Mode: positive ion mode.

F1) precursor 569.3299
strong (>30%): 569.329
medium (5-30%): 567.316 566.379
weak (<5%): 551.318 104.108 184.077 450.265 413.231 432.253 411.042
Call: Neutral losses: H2O to 551.318. Low-mass fragments fit 104.108 C5H14NO+. It comes off at 6.4 min.

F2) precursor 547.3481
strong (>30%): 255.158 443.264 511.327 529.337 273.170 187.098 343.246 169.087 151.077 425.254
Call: Neutral losses: H2O to 529.337, 2 H2O to 511.327. It comes off at 6.4 min.

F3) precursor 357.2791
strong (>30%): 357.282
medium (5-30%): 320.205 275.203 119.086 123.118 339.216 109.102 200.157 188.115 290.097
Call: Best ion formula, uncertain: C24H37O2+. It comes off at 6.4 min.

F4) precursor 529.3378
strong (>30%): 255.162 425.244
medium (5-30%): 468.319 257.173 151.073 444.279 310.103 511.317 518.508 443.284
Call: Unassigned. It comes off at 6.4 min.

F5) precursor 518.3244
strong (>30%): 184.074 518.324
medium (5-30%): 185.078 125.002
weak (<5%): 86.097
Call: Probably LPC 18:3, C26H48NO7P, as [M+H]+. It comes off at 6.5 min.
Peaks:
- 184.074: C5H15NO4P+
- 518.324: C26H49NO7P+ precursor

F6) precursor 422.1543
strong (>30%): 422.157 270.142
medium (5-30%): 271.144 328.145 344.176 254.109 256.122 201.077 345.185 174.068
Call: Best ion formula, uncertain: C20H25FN3O4S+. It comes off at 6.5 min.
Peaks:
- 174.068: C6H9FN3O2+
- 254.109: C15H13FN3+
- 271.144: C16H19N2O2+
- 328.145: C18H19FN3O2+ loss of C2H6O2S
- 344.176: C19H23FN3O2+ loss of CH2O2S
- 345.185: C19H24FN3O2+•
- 422.157: C20H25FN3O4S+ precursor
Possible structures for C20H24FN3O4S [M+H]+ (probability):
- CC(C)c1nc(N(C)S(C)(=O)=O)nc(-c2ccc(F)cc2)c1C=CC1OCCO1 0.15
- CCOC(=O)C=Cc1c(-c2ccc(F)cc2)nc(N(C)S(C)(=O)=O)nc1C(C)C 0.06
- not listed 0.79

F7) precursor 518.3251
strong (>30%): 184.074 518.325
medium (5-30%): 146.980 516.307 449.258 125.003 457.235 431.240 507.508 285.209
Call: Likely formula C26H48NO7P ([M+H]+, ion C26H49NO7P+). Likely class: Glycerophospholipids. It comes off at 6.5 min.
Peaks:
- 184.074: C5H15NO4P+
- 518.325: C26H49NO7P+ precursor

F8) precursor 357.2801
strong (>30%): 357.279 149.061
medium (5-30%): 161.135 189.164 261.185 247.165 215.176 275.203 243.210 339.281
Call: Best ion formula, uncertain: C24H37O2+. It comes off at 6.5 min.
Peaks:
- 149.061: C9H9O2+
- 189.164: C14H21+
- 261.185: C17H25O2+ loss of C7H12
- 275.203: C18H27O2+ loss of C6H10
- 357.279: C24H37O2+ precursor

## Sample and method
Sample origin: Homo sapiens
MS platform: maXis 4G
Study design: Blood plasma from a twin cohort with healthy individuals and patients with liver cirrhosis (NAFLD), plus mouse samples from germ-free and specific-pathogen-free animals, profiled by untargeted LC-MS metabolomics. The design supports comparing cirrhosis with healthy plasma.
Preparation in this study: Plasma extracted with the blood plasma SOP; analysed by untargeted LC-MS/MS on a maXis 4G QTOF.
Clinical group: liver cirrhosis
Material: blood plasma
Project: Nobel twin study blood plasma
